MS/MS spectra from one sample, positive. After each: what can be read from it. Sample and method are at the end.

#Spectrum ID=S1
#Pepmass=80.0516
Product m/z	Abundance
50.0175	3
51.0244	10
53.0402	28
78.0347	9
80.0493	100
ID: Neutral losses: HCN to 53.0402. Composition C5H6N+; not identified further. It comes off at 5.9 min.

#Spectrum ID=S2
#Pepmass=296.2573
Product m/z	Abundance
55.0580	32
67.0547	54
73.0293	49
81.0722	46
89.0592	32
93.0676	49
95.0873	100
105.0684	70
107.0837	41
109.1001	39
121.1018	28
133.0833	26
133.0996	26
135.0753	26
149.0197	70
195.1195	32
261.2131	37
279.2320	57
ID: Neutral losses: NH3 to 279.2320. Ion formula probably C18H34NO2+. Some main peaks are unassigned, so the spectrum may be mixed. It comes off at 5.9 min.

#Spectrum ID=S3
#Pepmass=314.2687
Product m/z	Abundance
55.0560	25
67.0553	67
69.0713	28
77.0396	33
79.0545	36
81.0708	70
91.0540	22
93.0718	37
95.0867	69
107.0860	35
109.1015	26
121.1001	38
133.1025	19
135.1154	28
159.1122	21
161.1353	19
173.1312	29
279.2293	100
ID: Composition C18H36NO3+; not identified further. This scan alone may not settle the call. It comes off at 5.9 min.

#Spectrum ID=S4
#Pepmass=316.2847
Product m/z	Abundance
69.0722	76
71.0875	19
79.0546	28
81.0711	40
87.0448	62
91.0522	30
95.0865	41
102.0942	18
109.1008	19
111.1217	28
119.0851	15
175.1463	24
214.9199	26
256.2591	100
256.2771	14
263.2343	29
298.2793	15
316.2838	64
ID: Ion formula probably C18H38NO3+. Possibly formed in the source. Some main peaks are unassigned, so the spectrum may be mixed. It comes off at 5.9 min.

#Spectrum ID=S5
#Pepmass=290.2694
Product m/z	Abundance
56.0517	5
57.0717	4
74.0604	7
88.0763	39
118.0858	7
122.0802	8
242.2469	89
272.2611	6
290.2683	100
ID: Likely formula C16H35NO3 ([M+H]+, ion C16H36NO3+). Class: Organonitrogen compounds. Confidence 0.89. It comes off at 5.9 min.
Candidates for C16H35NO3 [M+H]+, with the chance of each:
N,N-bis(2-hydroxyethyl)dodecan-1-amine oxide, CCCCCCCCCCCC[N+]([O-])(CCO)CCO: 0.49
not listed: 0.51

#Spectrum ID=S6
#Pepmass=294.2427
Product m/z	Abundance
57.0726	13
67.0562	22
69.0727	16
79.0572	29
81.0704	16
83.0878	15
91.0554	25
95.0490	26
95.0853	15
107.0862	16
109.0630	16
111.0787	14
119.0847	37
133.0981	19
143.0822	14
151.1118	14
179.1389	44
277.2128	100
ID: Composition C18H32NO2+; not identified further. This scan alone may not settle the call. It comes off at 5.9 min.

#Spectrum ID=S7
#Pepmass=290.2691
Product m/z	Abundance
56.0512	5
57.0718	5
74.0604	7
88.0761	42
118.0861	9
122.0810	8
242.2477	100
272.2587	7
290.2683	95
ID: Peaks explained: 242.2477 C15H32NO+, 88.0761 C4H10NO+. Likely formula C16H35NO3 ([M+H]+, ion C16H36NO3+). Class: Organonitrogen compounds. Confidence 0.89. It comes off at 5.9 min.
Candidates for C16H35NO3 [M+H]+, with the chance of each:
N,N-bis(2-hydroxyethyl)dodecan-1-amine oxide, CCCCCCCCCCCC[N+]([O-])(CCO)CCO: 0.49
not listed: 0.51

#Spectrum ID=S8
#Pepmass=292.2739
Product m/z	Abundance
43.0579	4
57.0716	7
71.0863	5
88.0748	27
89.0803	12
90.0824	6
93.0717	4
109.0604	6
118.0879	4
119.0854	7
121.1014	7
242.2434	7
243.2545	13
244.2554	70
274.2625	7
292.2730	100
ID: Low-mass fragments fit 121.1014 C9H13+, 119.0854 C9H11+, 88.0748 C4H10NO+. No formula scored well. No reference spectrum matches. It comes off at 5.9 min.

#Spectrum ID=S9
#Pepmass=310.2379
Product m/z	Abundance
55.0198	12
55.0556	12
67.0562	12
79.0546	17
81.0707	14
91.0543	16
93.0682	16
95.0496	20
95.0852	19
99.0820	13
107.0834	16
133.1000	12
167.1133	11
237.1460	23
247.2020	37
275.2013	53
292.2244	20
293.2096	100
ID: Neutral losses: H2O + NH3 to 275.2013. Ion formula probably C18H32NO3+. This ion alone may not settle the call. Confidence 0.76. It comes off at 6.0 min.

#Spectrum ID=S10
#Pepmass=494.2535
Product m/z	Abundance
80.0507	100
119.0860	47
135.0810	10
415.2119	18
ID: Low-mass fragments fit 135.0810 C9H11O+, 119.0860 C9H11+. No formula scored well. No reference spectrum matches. It comes off at 6.0 min.

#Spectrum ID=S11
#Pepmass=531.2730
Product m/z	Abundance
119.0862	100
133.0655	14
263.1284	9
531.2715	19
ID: Low-mass fragments fit 119.0862 C9H11+. Tentative formulas, best first: C26H44O9P+ (score 0.39, explains 89%). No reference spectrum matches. It comes off at 6.0 min.

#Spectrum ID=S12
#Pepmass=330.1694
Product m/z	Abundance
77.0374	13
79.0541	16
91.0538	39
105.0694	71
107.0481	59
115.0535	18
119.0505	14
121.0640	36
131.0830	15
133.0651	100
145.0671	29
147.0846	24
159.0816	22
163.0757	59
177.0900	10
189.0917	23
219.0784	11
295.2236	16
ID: Assigned ions: 163.0757 C10H11O2+, 133.0651 C9H9O+, 105.0694 C8H9+. [M+NH4]+ of C19H20O4; a weak lead is c1cc(OCC2CO2)ccc1Cc1ccc(OCC2CO2)cc1 or something close to it. Class: Benzene and substituted derivatives. Confidence 0.56. It comes off at 6.1 min.
Candidates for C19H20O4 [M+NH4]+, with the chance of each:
c1cc(OCC2CO2)ccc1Cc1ccc(OCC2CO2)cc1: 0.30
c1ccc(OCC2CO2)c(Cc2ccccc2OCC2CO2)c1: 0.12
c1ccc(OCC2CO2)c(Cc2ccc(OCC3CO3)cc2)c1: 0.07
not listed: 0.51

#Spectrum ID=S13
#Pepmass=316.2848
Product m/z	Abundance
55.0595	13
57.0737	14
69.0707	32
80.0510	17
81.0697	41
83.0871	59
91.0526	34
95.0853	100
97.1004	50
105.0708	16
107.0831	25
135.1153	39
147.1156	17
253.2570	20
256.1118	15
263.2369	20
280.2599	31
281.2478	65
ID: Neutral losses: H2O + NH3 to 281.2478. Composition C18H38NO3+; not identified further. This scan alone may not settle the call. Confidence 0.94. It comes off at 6.1 min.
Candidates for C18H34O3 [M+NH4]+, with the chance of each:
12-Oxooctadecanoic acid, CCCCCCC(=O)CCCCCCCCCCC(=O)O: 0.05
10-Oxooctadecanoic acid, CCCCCCCCC(=O)CCCCCCCCC(=O)O: 0.04
not listed: 0.91

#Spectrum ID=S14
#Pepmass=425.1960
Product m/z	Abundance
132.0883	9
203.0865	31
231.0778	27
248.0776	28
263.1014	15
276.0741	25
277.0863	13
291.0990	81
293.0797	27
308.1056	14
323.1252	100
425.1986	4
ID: Composition C25H29O6+; not identified further. This scan alone may not settle the call. It comes off at 6.1 min.

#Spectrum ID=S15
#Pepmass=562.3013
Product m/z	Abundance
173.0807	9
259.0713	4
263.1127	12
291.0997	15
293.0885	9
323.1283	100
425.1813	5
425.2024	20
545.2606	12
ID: Ion formula probably C30H44NO9+. Some main peaks are unassigned, so the spectrum may be mixed. It comes off at 6.1 min.

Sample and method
Source given for the study: unidentified soil organisms
MS platform: TripleTOF 5600
Material: soil
Method: positive mode, TripleTOF 5600
Title: Nitrogen deposition soil samples
Keywords: untargeted soil metabolomics
